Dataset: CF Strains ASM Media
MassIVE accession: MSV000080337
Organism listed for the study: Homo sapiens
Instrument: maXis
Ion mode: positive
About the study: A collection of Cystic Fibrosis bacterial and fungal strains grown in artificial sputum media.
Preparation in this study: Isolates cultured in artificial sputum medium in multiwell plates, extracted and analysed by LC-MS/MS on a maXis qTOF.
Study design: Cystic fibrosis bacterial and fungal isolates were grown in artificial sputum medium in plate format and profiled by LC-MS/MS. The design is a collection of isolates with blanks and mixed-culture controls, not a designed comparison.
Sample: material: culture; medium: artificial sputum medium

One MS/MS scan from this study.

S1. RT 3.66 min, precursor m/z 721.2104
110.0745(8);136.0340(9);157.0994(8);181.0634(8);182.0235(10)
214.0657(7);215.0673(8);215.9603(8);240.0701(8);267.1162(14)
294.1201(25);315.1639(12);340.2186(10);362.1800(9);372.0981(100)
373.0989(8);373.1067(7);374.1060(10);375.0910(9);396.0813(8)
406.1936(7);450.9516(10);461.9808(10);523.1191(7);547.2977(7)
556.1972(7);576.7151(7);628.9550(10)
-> Ion formula probably C32H38N6NaO8S2+.
